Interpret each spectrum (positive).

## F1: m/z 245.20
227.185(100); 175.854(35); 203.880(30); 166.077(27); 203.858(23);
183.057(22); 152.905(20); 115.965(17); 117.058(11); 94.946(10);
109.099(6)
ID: Reads as inorganic or metal-containing ion. This scan alone may not settle the call. Eluted at 964 s.

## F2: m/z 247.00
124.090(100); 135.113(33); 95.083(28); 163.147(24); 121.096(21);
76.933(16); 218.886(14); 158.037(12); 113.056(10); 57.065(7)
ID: Reads as inorganic or metal-containing ion. This scan alone may not settle the call. Eluted at 965 s.

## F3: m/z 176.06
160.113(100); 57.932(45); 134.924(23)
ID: Reads as inorganic or metal-containing ion. This scan alone may not settle the call. Eluted at 965 s.

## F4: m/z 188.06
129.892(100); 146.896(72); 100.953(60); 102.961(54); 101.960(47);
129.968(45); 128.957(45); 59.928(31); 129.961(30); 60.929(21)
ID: Reads as inorganic or metal-containing ion. Eluted at 965 s.

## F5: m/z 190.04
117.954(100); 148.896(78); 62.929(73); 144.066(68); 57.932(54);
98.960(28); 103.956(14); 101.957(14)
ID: Reads as inorganic or metal-containing ion. This scan alone may not settle the call. Eluted at 965 s.

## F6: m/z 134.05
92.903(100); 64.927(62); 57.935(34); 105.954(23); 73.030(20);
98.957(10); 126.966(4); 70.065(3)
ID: Reads as inorganic or metal-containing ion. Eluted at 965 s.

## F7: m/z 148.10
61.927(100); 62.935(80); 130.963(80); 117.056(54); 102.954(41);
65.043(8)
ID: Reads as inorganic or metal-containing ion. Eluted at 965 s.

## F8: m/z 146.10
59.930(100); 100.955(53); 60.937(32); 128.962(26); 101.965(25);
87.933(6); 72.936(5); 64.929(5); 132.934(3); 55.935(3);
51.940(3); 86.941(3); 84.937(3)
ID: Reads as inorganic or metal-containing ion. Eluted at 966 s.

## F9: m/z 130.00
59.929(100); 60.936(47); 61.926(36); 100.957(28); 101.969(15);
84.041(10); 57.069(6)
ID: Reads as inorganic or metal-containing ion. Eluted at 966 s.

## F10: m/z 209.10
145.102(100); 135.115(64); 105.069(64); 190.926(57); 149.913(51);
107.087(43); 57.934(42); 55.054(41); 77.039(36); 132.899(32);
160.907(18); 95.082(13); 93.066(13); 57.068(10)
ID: Reads as inorganic or metal-containing ion. This scan alone may not settle the call. Eluted at 967 s.

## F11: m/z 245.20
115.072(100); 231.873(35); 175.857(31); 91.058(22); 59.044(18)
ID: Reads as inorganic or metal-containing ion. This scan alone may not settle the call. Eluted at 967 s.

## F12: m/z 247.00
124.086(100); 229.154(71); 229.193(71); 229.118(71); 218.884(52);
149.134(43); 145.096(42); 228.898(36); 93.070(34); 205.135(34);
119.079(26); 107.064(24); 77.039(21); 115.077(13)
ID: Reads as inorganic or metal-containing ion. This scan alone may not settle the call. Eluted at 967 s.

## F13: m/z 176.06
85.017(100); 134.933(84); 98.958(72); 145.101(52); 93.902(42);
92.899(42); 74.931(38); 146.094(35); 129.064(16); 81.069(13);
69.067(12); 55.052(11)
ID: Reads as inorganic or metal-containing ion. This scan alone may not settle the call. Eluted at 967 s.

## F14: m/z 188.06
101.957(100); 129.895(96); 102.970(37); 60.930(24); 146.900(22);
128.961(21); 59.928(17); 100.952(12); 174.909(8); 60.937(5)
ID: Reads as inorganic or metal-containing ion. Eluted at 967 s.

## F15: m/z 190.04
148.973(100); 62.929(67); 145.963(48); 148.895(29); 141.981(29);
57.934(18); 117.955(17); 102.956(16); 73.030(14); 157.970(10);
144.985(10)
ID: Reads as inorganic or metal-containing ion. This scan alone may not settle the call. Eluted at 967 s.

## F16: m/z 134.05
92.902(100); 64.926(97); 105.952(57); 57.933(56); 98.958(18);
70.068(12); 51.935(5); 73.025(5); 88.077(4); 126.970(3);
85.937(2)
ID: Reads as inorganic or metal-containing ion. Eluted at 968 s.

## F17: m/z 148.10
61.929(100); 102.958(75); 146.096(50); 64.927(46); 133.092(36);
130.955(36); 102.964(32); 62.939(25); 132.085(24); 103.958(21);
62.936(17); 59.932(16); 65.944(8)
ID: Reads as inorganic or metal-containing ion. This scan alone may not settle the call. Eluted at 968 s.

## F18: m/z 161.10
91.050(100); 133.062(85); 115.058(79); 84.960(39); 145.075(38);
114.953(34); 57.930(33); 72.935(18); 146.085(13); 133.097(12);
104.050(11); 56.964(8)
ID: Unassigned. Eluted at 968 s.

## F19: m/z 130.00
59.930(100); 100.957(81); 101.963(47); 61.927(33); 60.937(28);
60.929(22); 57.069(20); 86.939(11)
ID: Reads as inorganic or metal-containing ion. Eluted at 969 s.

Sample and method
Organism: Mus musculus
Instrument: ABI Sciex 5600 TripleTOF
Material: serum
Genotype: wild type
Treatment: PCB126
This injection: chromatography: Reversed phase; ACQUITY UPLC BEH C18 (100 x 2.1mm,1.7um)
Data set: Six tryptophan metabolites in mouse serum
